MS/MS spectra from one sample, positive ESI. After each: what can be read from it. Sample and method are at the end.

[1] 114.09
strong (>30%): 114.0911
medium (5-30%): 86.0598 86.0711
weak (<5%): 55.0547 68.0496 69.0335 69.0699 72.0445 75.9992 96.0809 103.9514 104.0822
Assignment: Small ions: 96.0809 C6H10N+, 86.0711 C3H8N3+, 86.0598 C4H8NO+, 72.0445 C3H6NO+, 69.0699 C5H9+, 69.0335 C4H5O+, 68.0496 C4H6N+, 55.0547 C4H7+. Retention time: 1.9 min.

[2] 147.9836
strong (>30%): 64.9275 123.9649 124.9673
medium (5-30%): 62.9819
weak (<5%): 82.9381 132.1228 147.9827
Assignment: Likely inorganic or metal-containing ion. (p = 0.80). Retention time: 2.0 min.

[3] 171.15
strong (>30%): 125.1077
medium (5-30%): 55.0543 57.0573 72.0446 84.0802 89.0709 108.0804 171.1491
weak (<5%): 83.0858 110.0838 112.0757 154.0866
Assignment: Small ions: 125.1077 C7H13N2+, 89.0709 C3H9N2O+, 72.0446 C3H6NO+, 55.0543 C4H7+. Retention time: 1.7 min.

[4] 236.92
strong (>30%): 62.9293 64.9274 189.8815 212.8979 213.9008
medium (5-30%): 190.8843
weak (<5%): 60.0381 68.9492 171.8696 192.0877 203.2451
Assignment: Likely inorganic or metal-containing ion. (p = 0.80). Retention time: 1.7 min.

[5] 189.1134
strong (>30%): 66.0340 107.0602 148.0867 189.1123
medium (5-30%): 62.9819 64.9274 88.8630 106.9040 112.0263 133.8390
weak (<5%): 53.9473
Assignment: Small ions: 148.0867 C8H10N3+, 107.0602 C6H7N2+, 66.0340 C4H4N+. Retention time: 1.5 min.

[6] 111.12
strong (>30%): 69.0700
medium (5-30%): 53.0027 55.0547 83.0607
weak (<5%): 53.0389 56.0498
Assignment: Unassigned. Retention time: 1.9 min.

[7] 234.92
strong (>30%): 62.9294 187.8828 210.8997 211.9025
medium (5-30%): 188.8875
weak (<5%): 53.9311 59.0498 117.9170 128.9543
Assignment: Likely inorganic or metal-containing ion. (p = 0.80). Retention time: 2.0 min.

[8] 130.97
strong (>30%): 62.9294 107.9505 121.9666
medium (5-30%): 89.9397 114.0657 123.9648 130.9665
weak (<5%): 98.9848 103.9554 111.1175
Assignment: Likely inorganic or metal-containing ion. (p = 0.80). Retention time: 1.7 min.

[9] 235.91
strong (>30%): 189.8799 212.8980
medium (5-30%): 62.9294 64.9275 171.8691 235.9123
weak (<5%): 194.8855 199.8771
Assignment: Likely inorganic or metal-containing ion. (p = 0.80). Retention time: 1.6 min.

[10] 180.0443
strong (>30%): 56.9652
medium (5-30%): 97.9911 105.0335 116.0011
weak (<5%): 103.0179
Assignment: Probably not a sample metabolite as such: calcium adduct ion, CaC6H10N3O+. (p = 0.90). Retention time: 2.1 min.

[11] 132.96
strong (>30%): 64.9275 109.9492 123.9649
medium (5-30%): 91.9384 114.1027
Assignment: Likely inorganic or metal-containing ion. (p = 0.80). Retention time: 2.0 min.

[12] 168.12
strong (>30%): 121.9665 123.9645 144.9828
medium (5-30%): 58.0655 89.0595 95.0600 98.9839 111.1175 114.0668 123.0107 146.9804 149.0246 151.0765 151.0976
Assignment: Not annotated. Retention time: 1.5 min.

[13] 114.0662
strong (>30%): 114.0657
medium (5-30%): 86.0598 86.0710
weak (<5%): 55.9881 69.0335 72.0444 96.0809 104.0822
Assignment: Small ions: 86.0710 C3H8N3+, 86.0598 C4H8NO+, 72.0444 C3H6NO+, 69.0335 C4H5O+. Retention time: 1.8 min.

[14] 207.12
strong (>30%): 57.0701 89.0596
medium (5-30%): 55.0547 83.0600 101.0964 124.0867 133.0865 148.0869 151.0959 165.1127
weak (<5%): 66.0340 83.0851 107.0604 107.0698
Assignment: Small ions: 124.0867 C6H10N3+, 83.0600 C4H7N2+, 57.0701 C4H9+, 55.0547 C4H7+. Retention time: 1.8 min.

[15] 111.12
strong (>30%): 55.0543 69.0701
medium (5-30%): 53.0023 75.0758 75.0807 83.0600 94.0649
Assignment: No annotation. Retention time: 1.4 min.

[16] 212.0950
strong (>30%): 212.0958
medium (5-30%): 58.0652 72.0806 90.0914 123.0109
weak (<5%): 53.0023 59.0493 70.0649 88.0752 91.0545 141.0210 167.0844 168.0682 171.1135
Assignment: Small ions: 91.0545 C7H7+, 90.0914 C4H12NO+, 72.0806 C4H10N+, 70.0649 C4H8N+, 59.0493 C3H7O+, 58.0652 C3H8N+. Retention time: 1.8 min.

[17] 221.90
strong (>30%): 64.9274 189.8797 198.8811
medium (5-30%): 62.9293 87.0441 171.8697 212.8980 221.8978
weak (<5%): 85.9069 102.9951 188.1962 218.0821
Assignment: Likely inorganic or metal-containing ion. (p = 0.80). Retention time: 2.0 min.

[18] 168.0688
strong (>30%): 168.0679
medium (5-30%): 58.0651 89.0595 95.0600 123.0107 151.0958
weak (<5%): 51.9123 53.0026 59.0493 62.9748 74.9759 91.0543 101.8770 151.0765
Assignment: Small ions: 91.0543 C7H7+, 89.0595 C4H9O2+, 59.0493 C3H7O+, 58.0651 C3H8N+. Retention time: 1.7 min.

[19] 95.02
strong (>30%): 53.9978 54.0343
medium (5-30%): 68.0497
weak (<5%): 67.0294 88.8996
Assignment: Unassigned. Retention time: 2.0 min.

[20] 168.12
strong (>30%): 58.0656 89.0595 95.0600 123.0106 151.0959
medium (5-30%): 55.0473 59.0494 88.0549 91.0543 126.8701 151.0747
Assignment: Unassigned. Retention time: 2.0 min.

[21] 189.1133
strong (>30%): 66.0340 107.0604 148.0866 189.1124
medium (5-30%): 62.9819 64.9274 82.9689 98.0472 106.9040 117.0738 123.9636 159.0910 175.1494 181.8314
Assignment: Small ions: 148.0866 C8H10N3+, 107.0604 C6H7N2+, 66.0340 C4H4N+. Retention time: 2.0 min.

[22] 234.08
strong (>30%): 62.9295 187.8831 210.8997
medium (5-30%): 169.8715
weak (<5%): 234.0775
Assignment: Likely inorganic or metal-containing ion. (p = 0.80). Retention time: 1.6 min.

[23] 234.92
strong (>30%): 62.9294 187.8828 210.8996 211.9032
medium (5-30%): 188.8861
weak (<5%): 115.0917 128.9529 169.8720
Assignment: Likely inorganic or metal-containing ion. (p = 0.80). Retention time: 1.4 min.

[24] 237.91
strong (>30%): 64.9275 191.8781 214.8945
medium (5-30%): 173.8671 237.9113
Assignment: Likely inorganic or metal-containing ion. (p = 0.80). Retention time: 1.6 min.

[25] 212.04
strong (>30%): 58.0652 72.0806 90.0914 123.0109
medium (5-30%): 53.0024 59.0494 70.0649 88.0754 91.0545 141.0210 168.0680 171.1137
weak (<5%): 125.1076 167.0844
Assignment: No annotation. Retention time: 1.8 min.

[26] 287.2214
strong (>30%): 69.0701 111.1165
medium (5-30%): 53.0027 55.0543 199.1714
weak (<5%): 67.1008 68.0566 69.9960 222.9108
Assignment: Small ions: 111.1165 C8H15+, 69.0701 C5H9+, 55.0543 C4H7+. Retention time: 1.4 min.

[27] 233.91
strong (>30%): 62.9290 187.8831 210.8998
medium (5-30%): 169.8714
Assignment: Likely inorganic or metal-containing ion. (p = 0.80). Retention time: 1.5 min.

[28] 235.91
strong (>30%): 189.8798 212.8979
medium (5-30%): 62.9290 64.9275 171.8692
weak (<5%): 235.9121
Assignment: Likely inorganic or metal-containing ion. (p = 0.80). Retention time: 2.1 min.

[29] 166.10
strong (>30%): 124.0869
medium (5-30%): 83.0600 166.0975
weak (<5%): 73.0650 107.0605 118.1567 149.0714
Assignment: Not annotated. Retention time: 1.5 min.

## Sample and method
Species: Homo sapiens
Instrument: Q Exactive
Preparation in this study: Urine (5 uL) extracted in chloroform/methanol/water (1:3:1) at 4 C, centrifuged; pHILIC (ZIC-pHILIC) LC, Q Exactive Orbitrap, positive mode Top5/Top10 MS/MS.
Sample: smoking: NonSmoker; method: pHILIC, Q Exactive, positive mode MS/MS; extract: chloroform/methanol/water (1:3:1); clinical group: resistant hypertension patients; material: urine
Dataset: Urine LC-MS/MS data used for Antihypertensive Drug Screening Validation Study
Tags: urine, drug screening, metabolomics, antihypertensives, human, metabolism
